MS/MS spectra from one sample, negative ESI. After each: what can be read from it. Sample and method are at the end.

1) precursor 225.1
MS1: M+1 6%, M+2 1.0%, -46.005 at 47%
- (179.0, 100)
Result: Best ion formula, uncertain: C7H13O8-. RT 18.2 min. CE 35.

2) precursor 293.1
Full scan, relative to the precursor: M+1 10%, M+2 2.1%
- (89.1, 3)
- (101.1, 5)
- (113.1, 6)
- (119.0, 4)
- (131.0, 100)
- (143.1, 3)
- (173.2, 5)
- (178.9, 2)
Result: Composition C12H21O8-; not identified further. A better scan would help confirm this. RT 18.1 min. CE 35.

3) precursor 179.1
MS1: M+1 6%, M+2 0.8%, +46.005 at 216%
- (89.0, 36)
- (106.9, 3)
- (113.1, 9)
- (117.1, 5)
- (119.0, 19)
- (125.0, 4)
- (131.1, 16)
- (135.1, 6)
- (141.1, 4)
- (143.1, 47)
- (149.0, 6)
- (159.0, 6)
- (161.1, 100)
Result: Best ion formula, uncertain: C6H11O6-. Another ion of the same compound would help confirm this. RT 18.1 min. CE 35.

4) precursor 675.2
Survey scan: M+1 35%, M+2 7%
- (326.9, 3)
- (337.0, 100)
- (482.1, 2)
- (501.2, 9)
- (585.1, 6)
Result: [2M-H]- of C16H18O8; a weak lead is O=C(C=Cc1ccc(O)cc1)OC1CC(O)(C(=O)O)CC(O)C1O or something close to it. Another ion of the same compound would help confirm this. RT 18.4 min. CE 35.

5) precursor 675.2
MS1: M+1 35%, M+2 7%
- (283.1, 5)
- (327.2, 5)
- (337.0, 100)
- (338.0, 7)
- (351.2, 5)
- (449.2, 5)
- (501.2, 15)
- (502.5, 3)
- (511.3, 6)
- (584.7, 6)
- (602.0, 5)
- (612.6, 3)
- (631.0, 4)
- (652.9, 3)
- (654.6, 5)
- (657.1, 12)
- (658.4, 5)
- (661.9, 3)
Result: [2M-H]- of C16H18O8; a weak lead is O=C(C=Cc1ccc(O)cc1)OC1CC(O)(C(=O)O)CC(O)C1O or something close to it. Another ion of the same compound would help confirm this. RT 18.5 min. CE 35.

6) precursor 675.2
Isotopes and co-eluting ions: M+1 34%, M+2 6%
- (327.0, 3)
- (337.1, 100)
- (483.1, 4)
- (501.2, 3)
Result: [2M-H]- of C16H18O8; a weak lead is O=C(C=Cc1ccc(O)cc1)OC1CC(O)(C(=O)O)CC(O)C1O or something close to it. Another ion of the same compound would help confirm this. RT 18.4 min. CE 35.

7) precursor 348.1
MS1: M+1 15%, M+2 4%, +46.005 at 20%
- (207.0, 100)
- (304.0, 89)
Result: [M-H]- of C16H19N3O4S; a weak lead is Ampicillin, CC1(C)SC2C(NC(=O)C(N)c3ccccc3)C(=O)N2C1C(=O)O or something close to it. A better scan would help confirm this. RT 17.9 min. CE 35.
Chance of each structure for C16H19N3O4S [M-H]-: Ampicillin, CC1(C)SC2C(NC(=O)C(N)c3ccccc3)C(=O)N2C1C(=O)O 54% | Penicillin T, CC1(C)SC2C(NC(=O)Cc3ccc(N)cc3)C(=O)N2C1C(=O)O 4% | none of these 42%

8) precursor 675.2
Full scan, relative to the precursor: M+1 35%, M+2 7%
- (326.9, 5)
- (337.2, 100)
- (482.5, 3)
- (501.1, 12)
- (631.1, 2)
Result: [2M-H]- of C16H18O8; a weak lead is O=C(C=Cc1ccc(O)cc1)OC1CC(O)(C(=O)O)CC(O)C1O or something close to it. Another ion of the same compound would help confirm this. RT 18.5 min. CE 35.

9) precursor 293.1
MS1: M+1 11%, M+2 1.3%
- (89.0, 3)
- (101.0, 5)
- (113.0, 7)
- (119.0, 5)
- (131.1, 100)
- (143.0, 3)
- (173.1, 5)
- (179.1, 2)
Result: Composition C12H21O8-; not identified further. A better scan would help confirm this. RT 17.9 min. CE 35.

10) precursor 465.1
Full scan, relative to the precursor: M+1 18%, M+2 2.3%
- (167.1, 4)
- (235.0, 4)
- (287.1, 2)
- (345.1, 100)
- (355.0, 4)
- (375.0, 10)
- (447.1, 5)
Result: Best ion formula, uncertain: C21H21O12-. A better scan would help confirm this. RT 18.3 min. CE 35.

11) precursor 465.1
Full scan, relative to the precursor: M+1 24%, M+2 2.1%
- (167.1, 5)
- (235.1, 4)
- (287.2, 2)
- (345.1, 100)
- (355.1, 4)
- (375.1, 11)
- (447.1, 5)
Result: Best ion formula, uncertain: C21H21O12-. RT 18.4 min. CE 35.

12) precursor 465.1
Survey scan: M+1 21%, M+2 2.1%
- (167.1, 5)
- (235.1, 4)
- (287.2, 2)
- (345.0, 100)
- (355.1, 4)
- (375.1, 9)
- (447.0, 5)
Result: Tentatively O=C1c2c(cc(O)c(C3OC(CO)C(O)C(O)C3O)c2O)OC(c2ccc(O)c(O)c2)C1O (C21H22O12, [M-H]-). A better scan would help confirm this. RT 18.4 min. CE 35.
Chance of each structure for C21H22O12 [M-H]-: O=C1c2c(cc(O)c(C3OC(CO)C(O)C(O)C3O)c2O)OC(c2ccc(O)c(O)c2)C1O 57% | none of these 43%

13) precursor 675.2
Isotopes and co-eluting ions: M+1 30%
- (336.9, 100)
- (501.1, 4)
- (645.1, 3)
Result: Composition C32H35O16-; not identified further. Another ion of the same compound would help confirm this. RT 18.4 min. CE 35.

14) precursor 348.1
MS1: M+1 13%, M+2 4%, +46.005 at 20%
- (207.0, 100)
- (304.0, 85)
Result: [M-H]- of C16H19N3O4S; a weak lead is Ampicillin, CC1(C)SC2C(NC(=O)C(N)c3ccccc3)C(=O)N2C1C(=O)O or something close to it. A better scan would help confirm this. RT 18.0 min. CE 35.
Chance of each structure for C16H19N3O4S [M-H]-: Ampicillin, CC1(C)SC2C(NC(=O)C(N)c3ccccc3)C(=O)N2C1C(=O)O 54% | Penicillin T, CC1(C)SC2C(NC(=O)Cc3ccc(N)cc3)C(=O)N2C1C(=O)O 4% | none of these 42%

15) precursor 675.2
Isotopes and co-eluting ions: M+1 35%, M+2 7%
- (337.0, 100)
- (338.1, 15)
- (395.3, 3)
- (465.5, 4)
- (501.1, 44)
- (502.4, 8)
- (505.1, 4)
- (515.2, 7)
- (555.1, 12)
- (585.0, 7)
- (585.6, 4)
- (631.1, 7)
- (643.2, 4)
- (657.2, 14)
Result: [2M-H]- of C16H18O8; a weak lead is O=C(C=Cc1ccc(O)cc1)OC1CC(O)(C(=O)O)CC(O)C1O or something close to it. Another ion of the same compound would help confirm this. RT 18.4 min. CE 35.

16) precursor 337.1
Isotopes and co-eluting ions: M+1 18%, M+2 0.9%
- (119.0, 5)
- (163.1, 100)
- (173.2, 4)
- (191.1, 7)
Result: Composition C16H17O8-; not identified further. A better scan would help confirm this. RT 18.4 min. CE 35.

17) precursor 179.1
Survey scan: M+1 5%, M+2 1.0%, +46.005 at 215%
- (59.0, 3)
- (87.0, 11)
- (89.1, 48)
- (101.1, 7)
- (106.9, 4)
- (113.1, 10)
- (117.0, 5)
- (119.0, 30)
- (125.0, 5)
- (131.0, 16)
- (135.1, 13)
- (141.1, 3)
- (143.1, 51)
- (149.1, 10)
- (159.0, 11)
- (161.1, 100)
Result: Best ion formula, uncertain: C6H11O6-. Another ion of the same compound would help confirm this. RT 18.2 min. CE 35.

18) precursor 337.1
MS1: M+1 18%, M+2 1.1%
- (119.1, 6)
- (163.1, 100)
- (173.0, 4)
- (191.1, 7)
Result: Composition C16H17O8-; not identified further. A better scan would help confirm this. RT 18.4 min. CE 35.

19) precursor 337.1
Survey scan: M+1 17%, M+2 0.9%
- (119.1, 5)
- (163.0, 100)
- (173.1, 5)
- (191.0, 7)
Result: Composition C16H17O8-; not identified further. A better scan would help confirm this. RT 18.4 min. CE 35.

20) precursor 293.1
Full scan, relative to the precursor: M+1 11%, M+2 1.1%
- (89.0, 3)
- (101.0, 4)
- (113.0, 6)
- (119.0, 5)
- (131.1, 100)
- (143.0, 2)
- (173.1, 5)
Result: Composition C12H21O8-; not identified further. A better scan would help confirm this. RT 18.0 min. CE 35.

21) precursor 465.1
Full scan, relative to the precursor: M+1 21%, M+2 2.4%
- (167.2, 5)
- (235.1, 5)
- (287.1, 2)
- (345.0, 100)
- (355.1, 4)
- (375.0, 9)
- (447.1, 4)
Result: Best ion formula, uncertain: C21H21O12-. A better scan would help confirm this. RT 18.4 min. CE 35.

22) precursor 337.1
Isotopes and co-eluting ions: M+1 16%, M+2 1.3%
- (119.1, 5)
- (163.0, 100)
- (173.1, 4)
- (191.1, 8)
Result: Composition C16H17O8-; not identified further. A better scan would help confirm this. RT 18.4 min. CE 35.

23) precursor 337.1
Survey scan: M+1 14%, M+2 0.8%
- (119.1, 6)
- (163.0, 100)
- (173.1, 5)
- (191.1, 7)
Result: [M-H]- of C16H18O8; a weak lead is O=C(C=Cc1ccc(O)cc1)OC1CC(O)(C(=O)O)CC(O)C1O or something close to it. A better scan would help confirm this. RT 18.3 min. CE 35.
Chance of each structure for C16H18O8 [M-H]-: O=C(C=Cc1ccc(O)cc1)OC1CC(O)(C(=O)O)CC(O)C1O 29% | none of these 71%

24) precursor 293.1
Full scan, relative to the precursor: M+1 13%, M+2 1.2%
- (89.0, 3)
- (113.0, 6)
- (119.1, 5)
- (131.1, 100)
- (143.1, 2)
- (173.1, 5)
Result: Composition C12H21O8-; not identified further. A better scan would help confirm this. RT 18.0 min. CE 35.

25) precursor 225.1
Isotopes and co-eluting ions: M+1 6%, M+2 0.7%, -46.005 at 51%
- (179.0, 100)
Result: Best ion formula, uncertain: C7H13O8-. A better scan would help confirm this. RT 18.2 min. CE 35.

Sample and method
Listed for the study as a whole: Jatropha curcas, blank sample
Instrument: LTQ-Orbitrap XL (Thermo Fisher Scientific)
Sample metadata: organism: Jatropha curcas; isolate: KDRI2022_SE15_JC0002; dev stage: stage 2; tissue: fruit
Data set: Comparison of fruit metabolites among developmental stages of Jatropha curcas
